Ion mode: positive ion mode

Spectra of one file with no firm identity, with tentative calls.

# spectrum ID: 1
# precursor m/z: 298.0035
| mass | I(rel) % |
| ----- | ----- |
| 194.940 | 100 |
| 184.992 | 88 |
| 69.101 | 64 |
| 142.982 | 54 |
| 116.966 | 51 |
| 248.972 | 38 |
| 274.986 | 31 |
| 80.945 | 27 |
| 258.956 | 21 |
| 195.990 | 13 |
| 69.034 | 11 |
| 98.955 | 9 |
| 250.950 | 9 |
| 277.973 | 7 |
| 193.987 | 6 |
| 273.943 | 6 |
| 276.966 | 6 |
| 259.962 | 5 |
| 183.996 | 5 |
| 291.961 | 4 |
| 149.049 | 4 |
Reads as inorganic or metal-containing ion.

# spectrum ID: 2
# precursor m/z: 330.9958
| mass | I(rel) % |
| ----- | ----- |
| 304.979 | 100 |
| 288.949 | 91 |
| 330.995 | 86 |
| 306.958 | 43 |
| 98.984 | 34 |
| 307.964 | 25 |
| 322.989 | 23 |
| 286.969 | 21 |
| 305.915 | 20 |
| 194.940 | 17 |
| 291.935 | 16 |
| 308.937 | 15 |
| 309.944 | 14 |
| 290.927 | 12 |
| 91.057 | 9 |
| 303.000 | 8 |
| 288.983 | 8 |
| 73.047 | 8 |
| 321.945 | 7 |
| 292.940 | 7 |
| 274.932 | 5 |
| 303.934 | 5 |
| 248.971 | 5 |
Reads as inorganic or metal-containing ion.

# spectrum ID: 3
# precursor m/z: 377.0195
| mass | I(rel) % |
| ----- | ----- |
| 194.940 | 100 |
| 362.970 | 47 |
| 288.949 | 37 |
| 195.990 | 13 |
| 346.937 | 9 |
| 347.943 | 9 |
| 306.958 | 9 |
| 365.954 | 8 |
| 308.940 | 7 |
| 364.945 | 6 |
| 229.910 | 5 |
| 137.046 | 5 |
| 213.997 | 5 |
Reads as inorganic or metal-containing ion.

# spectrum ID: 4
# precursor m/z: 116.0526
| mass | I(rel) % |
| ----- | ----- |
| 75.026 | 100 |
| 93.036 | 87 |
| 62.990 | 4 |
Reads as aluminium adduct ion (AlC3H9N2O+).

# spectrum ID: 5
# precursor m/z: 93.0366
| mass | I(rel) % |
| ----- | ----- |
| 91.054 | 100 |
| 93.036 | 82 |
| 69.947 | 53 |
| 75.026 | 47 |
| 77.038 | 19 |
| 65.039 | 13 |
Precursor loses H2O to 75.026.

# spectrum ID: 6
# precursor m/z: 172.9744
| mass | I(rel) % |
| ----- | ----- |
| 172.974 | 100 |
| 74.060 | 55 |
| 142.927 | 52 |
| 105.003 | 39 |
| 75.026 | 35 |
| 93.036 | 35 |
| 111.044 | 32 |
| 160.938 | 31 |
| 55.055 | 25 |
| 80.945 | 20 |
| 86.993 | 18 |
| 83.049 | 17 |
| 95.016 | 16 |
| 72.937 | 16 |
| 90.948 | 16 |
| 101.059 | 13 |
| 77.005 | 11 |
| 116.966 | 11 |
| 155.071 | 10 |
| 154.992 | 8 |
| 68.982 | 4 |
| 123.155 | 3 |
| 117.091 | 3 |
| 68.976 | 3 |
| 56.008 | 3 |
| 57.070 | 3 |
Not annotated.

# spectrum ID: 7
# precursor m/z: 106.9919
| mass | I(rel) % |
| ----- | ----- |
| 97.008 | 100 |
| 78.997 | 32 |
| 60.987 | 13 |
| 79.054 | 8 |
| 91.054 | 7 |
Reads as aluminium adduct ion (AlCH4O4+).

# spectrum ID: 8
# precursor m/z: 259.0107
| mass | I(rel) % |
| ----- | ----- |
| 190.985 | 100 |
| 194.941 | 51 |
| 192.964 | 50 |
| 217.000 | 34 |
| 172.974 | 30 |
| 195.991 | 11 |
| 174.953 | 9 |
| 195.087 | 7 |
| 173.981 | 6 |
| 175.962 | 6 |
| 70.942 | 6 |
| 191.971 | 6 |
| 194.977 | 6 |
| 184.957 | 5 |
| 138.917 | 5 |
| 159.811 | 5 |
Reads as inorganic or metal-containing ion.

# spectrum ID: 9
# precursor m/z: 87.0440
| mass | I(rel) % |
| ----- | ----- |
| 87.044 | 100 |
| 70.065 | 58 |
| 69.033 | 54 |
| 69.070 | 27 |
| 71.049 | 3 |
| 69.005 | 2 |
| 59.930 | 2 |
Precursor loses H2O to 69.033. Fragments with one fitting formula: 69.033 C4H5O+.

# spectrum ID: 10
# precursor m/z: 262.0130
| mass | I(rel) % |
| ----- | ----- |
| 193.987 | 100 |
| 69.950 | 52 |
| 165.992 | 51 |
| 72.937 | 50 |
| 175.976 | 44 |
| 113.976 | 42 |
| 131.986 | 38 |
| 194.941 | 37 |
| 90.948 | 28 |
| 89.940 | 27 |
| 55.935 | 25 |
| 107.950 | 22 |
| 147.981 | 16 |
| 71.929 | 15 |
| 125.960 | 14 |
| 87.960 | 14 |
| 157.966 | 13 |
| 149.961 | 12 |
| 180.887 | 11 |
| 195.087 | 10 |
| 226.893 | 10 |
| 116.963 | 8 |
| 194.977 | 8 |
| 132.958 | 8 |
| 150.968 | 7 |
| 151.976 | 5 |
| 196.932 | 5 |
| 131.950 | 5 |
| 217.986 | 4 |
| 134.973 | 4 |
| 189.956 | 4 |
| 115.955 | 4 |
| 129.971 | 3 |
Reads as inorganic or metal-containing ion.

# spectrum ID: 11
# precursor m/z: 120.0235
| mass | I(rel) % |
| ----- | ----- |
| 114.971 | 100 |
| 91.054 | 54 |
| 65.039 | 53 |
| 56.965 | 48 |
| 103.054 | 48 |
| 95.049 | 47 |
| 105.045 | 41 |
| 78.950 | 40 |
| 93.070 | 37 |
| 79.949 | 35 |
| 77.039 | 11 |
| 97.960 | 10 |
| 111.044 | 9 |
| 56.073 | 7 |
Unassigned.

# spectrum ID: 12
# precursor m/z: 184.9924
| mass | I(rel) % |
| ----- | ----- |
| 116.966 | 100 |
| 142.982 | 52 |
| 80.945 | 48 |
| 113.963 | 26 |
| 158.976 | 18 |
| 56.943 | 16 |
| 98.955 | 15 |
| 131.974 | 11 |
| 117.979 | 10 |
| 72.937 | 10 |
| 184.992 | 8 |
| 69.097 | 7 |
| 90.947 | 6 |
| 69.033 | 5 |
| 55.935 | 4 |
Reads as inorganic or metal-containing ion.

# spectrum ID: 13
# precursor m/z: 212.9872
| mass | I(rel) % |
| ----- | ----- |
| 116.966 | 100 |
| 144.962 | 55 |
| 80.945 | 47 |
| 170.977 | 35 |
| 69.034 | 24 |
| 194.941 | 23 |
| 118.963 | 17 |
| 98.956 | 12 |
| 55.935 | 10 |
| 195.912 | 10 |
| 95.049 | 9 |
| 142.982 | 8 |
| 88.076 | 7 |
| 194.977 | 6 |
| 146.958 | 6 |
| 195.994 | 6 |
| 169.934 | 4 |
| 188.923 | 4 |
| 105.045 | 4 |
Reads as inorganic or metal-containing ion.

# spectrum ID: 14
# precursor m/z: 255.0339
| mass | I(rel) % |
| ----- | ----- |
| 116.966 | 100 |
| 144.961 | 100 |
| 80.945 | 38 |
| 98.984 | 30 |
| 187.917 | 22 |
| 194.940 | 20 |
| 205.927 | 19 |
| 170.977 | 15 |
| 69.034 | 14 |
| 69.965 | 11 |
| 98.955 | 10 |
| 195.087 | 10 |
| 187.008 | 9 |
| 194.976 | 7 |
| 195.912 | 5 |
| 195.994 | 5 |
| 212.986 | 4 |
Reads as inorganic or metal-containing ion.

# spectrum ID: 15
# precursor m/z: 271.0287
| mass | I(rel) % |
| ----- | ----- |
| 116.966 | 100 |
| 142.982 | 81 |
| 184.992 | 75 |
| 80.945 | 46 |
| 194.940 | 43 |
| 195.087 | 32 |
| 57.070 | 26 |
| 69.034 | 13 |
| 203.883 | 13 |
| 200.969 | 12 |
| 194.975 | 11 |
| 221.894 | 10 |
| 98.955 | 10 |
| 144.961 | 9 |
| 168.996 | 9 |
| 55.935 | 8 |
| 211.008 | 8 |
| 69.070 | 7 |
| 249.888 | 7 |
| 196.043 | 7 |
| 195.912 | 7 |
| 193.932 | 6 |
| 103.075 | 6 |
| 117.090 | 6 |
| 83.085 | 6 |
Fragments with one fitting formula: 69.070 C5H9+, 69.034 C4H5O+, 57.070 C4H9+.

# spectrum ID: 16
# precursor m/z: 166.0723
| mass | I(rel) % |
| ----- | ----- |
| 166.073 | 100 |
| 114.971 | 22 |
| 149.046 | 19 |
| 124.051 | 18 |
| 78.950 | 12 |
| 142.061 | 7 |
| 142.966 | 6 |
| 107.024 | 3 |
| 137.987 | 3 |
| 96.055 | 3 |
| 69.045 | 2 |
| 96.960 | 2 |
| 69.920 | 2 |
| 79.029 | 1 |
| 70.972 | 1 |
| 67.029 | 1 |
Ion formula C6H8N5O+; adduct and structure open.
